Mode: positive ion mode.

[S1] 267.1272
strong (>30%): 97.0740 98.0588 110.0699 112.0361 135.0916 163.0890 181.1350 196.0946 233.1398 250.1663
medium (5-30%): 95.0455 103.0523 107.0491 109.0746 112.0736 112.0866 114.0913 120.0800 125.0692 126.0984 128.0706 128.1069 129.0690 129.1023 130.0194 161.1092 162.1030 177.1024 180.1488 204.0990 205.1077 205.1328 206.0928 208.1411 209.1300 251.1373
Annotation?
Losses from the precursor: H2S to 233.1398. Formula: undetermined. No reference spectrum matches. RT = 3.8 min

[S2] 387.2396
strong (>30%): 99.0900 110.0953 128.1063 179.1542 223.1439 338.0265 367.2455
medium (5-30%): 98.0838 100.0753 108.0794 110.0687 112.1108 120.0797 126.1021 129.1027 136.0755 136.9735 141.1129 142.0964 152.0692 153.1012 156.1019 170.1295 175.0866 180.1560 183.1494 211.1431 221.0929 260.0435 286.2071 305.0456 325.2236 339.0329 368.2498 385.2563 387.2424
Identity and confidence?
By mass alone: 112.1108 C7H14N+, 99.0900 C5H11N2+. Formula: undetermined. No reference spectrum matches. RT = 3.8 min

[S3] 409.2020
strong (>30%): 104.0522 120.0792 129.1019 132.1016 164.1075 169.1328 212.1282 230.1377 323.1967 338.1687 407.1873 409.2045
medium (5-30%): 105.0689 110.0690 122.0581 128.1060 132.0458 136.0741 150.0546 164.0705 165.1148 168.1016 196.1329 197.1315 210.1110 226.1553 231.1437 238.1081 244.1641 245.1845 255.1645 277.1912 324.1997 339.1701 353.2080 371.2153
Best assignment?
Formula: undetermined. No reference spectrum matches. RT = 4.2 min

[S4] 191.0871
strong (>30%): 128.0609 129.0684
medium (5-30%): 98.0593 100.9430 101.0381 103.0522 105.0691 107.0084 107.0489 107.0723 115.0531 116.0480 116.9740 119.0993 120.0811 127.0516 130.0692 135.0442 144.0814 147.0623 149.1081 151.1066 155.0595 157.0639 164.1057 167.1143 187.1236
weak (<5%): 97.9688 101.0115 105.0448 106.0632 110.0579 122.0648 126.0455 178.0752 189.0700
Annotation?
Candidate ion formulas, none certain: C12H15S+ (44% of fragment height). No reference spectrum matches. RT = 4.4 min

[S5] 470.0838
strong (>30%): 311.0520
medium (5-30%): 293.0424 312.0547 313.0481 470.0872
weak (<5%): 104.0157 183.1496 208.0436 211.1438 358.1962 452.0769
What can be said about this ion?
C19H24N3O5S3+; most likely C19H23N3O5S3 as [M+H]+. No structure assigned. Likely class: Carboxylic acids and derivatives. Estimated probability 0.89. RT = 4.5 min.
Chance of each structure for C19H23N3O5S3 [M+H]+: CC1(C(=O)O)CSC(CC(O)C2CSC(C3CS(=O)C(c4ccccc4O)=N3)N2)=N1 (in silico), p=0.15; CC1(C(=O)O)CSC(CC(O)C2CSC(C3CSC(c4c(O)cccc4O)=N3)N2)=N1 (in silico), p=0.03; something else, p=0.82
Fragment ions: 470.0872: precursor; 452.0769: C19H22N3O4S3+ (loss of H2O)

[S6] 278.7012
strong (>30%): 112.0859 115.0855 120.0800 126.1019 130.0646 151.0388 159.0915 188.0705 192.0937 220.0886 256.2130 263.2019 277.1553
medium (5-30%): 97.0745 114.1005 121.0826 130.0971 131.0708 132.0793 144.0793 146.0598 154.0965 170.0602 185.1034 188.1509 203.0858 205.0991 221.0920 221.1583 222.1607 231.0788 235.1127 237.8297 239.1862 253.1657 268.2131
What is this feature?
Formula: undetermined. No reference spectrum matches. RT = 4.6 min

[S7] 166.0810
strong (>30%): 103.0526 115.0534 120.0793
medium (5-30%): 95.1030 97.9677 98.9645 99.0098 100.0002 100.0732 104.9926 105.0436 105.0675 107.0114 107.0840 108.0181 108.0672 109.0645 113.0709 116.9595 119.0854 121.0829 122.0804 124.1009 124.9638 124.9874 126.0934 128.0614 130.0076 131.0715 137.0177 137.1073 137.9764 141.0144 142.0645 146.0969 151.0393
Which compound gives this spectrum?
By mass alone: 113.0709 C5H9N2O+. Formula: undetermined. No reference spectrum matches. RT = 4.6 min

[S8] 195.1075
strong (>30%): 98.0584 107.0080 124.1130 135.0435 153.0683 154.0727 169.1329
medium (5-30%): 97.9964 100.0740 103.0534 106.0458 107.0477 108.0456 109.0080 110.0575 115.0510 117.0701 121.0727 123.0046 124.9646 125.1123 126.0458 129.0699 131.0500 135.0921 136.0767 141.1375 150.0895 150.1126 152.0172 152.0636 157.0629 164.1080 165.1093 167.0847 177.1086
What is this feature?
By mass alone: 124.1130 C8H14N+. Formula: undetermined. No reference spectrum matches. RT = 4.9 min

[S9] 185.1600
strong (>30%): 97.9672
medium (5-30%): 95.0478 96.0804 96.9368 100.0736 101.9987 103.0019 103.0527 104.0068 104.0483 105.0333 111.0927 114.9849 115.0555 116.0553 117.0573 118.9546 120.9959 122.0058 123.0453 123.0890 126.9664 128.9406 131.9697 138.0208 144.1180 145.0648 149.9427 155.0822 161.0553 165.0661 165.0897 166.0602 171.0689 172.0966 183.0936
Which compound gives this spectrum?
Formula: undetermined. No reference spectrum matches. RT = 5.1 min

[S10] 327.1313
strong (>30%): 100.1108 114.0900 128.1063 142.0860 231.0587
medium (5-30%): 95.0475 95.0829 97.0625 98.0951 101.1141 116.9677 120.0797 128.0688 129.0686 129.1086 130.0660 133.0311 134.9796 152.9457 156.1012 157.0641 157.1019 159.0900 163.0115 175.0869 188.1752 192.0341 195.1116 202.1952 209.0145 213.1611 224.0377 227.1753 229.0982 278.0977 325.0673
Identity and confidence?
By mass alone: 100.1108 C6H14N+, 98.0951 C6H12N+. Formula: undetermined. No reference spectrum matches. RT = 5.3 min

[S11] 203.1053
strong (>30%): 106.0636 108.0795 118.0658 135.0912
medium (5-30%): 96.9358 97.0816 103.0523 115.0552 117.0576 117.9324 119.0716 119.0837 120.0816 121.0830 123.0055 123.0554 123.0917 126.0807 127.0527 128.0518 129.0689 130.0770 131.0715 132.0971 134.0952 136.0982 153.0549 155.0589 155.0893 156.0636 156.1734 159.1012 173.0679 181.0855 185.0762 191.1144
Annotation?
By mass alone: 123.0917 C7H11N2+. Formula: undetermined. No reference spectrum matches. RT = 5.3 min

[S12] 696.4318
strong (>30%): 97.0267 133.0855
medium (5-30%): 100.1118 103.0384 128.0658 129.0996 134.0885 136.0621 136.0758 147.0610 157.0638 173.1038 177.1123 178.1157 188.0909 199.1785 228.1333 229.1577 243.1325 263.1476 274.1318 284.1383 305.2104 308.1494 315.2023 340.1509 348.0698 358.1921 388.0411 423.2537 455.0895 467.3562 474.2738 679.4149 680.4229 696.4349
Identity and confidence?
Best ion formula, uncertain: C30H66NO16+. Estimated probability 0.74. RT = 5.3 min.
Fragment ions: 696.4349: precursor; 679.4149: C30H63O16+ (loss of NH3); 467.3562: C24H51O8+; 340.1509: C20H22NO4+; 308.1494: C16H22NO5+; 305.2104: C19H29O3+; 263.1476: C12H23O6+; 229.1577: C16H21O+; 188.0909: C8H14NO4+; 157.0638: C11H9O+; 103.0384: C4H7O3+; 97.0267: C5H5O2+

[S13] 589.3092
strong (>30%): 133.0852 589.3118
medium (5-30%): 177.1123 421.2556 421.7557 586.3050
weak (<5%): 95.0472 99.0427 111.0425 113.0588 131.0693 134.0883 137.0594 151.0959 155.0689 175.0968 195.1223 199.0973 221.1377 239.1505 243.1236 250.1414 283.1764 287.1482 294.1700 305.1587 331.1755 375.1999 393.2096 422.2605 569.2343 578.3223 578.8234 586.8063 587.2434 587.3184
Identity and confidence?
Candidate ion formulas, none certain: C36H45O7+ (68% of fragment height). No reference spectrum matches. RT = 5.7 min

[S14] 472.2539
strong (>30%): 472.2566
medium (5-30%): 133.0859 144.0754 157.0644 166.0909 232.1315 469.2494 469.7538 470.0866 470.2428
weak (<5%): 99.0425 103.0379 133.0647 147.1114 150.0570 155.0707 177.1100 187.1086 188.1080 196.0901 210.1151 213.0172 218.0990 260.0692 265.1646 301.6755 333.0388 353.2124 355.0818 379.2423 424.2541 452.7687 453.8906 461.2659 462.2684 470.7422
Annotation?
Losses from the precursor: CH4S to 424.2541. By mass alone: 103.0379 C4H7O3+. Formula: undetermined. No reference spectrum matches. RT = 5.8 min

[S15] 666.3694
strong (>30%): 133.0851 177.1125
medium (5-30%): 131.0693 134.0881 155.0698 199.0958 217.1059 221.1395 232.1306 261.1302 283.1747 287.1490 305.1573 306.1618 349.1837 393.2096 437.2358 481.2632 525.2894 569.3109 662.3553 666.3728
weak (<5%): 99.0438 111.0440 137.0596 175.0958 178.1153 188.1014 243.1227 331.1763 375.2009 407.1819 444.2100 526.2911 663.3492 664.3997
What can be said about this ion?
Candidate ion formulas, none certain: C31H56NO14+ (93% of fragment height). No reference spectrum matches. RT = 5.9 min

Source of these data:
Sample origin: Photorhabdus or Xenorhabdus
Mass spectrometer: impact
Study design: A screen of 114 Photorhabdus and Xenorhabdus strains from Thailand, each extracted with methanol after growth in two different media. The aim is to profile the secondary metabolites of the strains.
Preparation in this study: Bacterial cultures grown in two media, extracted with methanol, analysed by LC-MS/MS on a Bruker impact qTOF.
Run details: extract: methanol; material: bacterial culture extract; method: Bruker impact qTOF LC-MS/MS
Project: PhotoXeno Thai screen
Tags: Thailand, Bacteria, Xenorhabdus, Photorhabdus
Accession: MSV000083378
